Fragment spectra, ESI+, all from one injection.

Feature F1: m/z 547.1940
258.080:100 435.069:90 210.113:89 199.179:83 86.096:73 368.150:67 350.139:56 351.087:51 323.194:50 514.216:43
Fragments with one fitting formula: 86.096 C5H12N+. Possible markers: 86.096 (leucine or isoleucine immonium). Observed at 3.5 min.

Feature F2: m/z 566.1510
367.082:100[C20H15O7+ loss of C5H13NO7] 395.078:39 368.085:30 435.073:22[C23H15O9+ loss of C2H13NO5] 154.088:22 397.093:20[C21H17O8+ loss of C4H11NO6] 351.085:19 369.094:18 339.088:17[C19H15O6+] 288.125:17[C16H18NO4+]
Ion formula probably C25H28NO14+. Estimated probability 0.76. Observed at 3.5 min.

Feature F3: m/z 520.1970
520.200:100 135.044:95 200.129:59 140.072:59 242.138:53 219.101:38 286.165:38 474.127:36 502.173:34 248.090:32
Unassigned. Observed at 3.5 min.

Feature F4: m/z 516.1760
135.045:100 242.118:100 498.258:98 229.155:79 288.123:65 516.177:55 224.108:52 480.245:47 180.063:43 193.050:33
No confident match or formula. Observed at 3.5 min.

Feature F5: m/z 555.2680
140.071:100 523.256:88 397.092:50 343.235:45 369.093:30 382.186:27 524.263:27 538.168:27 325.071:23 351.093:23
Fragments with one fitting formula: 140.071 C7H10NO2+. Ranked ion formulas (unconfirmed): C28H40N2NaO8+ (score 0.10, explains 78%). Observed at 3.5 min.

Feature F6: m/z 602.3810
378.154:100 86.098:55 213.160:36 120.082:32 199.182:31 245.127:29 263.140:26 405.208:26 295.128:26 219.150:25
Unknown. Observed at 3.6 min.

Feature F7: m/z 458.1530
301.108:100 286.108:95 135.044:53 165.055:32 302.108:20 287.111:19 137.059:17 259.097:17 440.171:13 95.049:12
Fragments with one fitting formula: 95.049 C6H7O+. Observed at 3.6 min.

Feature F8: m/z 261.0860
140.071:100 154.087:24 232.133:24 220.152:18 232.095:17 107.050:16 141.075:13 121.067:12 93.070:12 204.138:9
Fragments with one fitting formula: 154.087 C8H12NO2+, 140.071 C7H10NO2+, 107.050 C7H7O+, 93.070 C7H9+. Observed at 3.6 min.

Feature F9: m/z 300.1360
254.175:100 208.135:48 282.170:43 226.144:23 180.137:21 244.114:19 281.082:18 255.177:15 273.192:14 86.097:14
Fragments with one fitting formula: 86.097 C5H12N+. Observed at 3.5 min.

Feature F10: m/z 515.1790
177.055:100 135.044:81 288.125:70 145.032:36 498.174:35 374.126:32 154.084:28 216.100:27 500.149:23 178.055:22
Unassigned. Observed at 3.5 min.

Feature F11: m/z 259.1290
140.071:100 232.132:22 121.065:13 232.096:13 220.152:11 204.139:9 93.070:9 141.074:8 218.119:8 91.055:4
Fragments with one fitting formula: 140.071 C7H10NO2+, 93.070 C7H9+. Ranked ion formulas (unconfirmed): C11H19N2O5+ (score 0.15, explains 43%). Observed at 3.5 min.

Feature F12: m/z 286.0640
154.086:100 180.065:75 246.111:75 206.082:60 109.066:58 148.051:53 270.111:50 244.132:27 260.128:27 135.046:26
Not annotated. Observed at 3.6 min.

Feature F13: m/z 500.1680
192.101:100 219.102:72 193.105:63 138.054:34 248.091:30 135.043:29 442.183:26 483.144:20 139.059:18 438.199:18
Unassigned. Observed at 3.5 min.

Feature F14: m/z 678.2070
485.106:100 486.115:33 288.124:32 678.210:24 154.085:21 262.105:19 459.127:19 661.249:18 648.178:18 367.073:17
No annotation. Observed at 3.4 min.

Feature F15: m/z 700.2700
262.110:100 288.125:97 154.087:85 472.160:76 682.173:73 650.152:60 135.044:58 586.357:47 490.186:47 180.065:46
Ranked ion formulas (unconfirmed): C35H40F2N3O10+ (score 0.81, explains 75%). Top candidate: [M+H]+ of C35H39F2N3O10. Under C35H40F2N3O10+: main product ions: 180.065 C9H10NO3+, 135.044 C8H7O2+. Observed at 3.4 min.

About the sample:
Source: Lecanicillium psalliotae
Acquired on: Xevo TQ MS
Medium: brown rice
Strain: H35
Study: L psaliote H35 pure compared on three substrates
Keywords: Hyperparasite fungi
